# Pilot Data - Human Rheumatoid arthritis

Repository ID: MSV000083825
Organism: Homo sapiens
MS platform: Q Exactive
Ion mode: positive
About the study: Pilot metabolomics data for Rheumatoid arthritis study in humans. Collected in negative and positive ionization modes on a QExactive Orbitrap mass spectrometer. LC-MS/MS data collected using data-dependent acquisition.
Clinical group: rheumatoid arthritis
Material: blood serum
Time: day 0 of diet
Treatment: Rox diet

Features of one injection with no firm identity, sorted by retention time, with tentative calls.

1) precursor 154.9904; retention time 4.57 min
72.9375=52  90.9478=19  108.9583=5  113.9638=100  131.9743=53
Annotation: Reads as inorganic or metal-containing ion. (p = 0.80)

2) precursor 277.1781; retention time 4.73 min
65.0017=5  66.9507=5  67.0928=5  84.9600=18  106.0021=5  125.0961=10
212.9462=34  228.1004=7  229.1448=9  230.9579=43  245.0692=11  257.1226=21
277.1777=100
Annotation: Reads as inorganic or metal-containing ion. This scan alone may not settle the call. (p = 0.78)

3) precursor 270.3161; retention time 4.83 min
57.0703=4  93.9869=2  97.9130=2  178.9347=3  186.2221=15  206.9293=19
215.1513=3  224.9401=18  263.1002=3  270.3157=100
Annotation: Composition C18H40N+; not identified further. This scan alone may not settle the call.

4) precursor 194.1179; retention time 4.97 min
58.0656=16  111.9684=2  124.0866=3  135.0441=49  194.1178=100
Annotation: Tentatively (4-carboxyphenyl)methyl-trimethylazanium, C[N+](C)(C)Cc1ccc(C(=O)O)cc1 (C11H16NO2, [M]+). (p = 0.58).
Annotated peaks: 194.1178 C11H16NO2+ precursor; 135.0441 C8H7O2+ loss of C3H9N; 58.0656 C3H8N+
Structure candidates for C11H16NO2 [M]+, most likely first: 0.58 (4-carboxyphenyl)methyl-trimethylazanium, C[N+](C)(C)Cc1ccc(C(=O)O)cc1; 0.06 (3-carboxyphenyl)methyl-trimethylazanium, C[N+](C)(C)Cc1cccc(C(=O)O)c1; 0.36 not listed

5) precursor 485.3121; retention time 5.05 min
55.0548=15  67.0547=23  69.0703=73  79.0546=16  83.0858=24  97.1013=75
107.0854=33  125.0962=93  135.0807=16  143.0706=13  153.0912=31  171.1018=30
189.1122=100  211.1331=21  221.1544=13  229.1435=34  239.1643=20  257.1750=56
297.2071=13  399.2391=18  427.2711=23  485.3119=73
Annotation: Best ion formula, uncertain: C26H45O8+. (p = 0.69).
Annotated peaks: 485.3119 C26H45O8+ precursor; 427.2711 C23H39O7+ loss of C3H6O; 399.2391 C21H35O7+ loss of C5H10O; 297.2071 C17H29O4+; 257.1750 C14H25O4+; 239.1643 C14H23O3+; 229.1435 C12H21O4+; 221.1544 C14H21O2+; 211.1331 C12H19O3+; 189.1122 C9H17O4+; 171.1018 C9H15O3+; 153.0912 C9H13O2+; 143.0706 C7H11O3+; 135.0807 C9H11O+; 125.0962 C8H13O+; 107.0854 C8H11+; 97.1013 C7H13+; 83.0858 C6H11+; 79.0546 C6H7+; 69.0703 C5H9+; 67.0547 C5H7+; 55.0548 C4H7+

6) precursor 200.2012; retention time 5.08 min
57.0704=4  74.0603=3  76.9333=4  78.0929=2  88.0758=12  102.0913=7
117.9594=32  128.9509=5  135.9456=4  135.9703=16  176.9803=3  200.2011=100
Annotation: Composition C12H26NO+; not identified further.

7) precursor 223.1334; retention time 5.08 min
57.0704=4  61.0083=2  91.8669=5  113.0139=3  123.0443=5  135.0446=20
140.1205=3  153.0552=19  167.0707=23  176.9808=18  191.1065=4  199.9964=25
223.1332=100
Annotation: Best ion formula, uncertain: C13H19O3+. (p = 0.86).
Annotated peaks: 223.1332 C13H19O3+ precursor; 191.1065 C12H15O2+ loss of CH4O; 167.0707 C9H11O3+ loss of C4H8; 153.0552 C8H9O3+ loss of C5H10; 135.0446 C8H7O2+ loss of C5H12O; 123.0443 C7H7O2+; 57.0704 C4H9+

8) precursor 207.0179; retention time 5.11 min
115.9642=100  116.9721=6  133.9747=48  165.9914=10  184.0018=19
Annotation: Reads as inorganic or metal-containing ion. This scan alone may not settle the call. (p = 0.78)
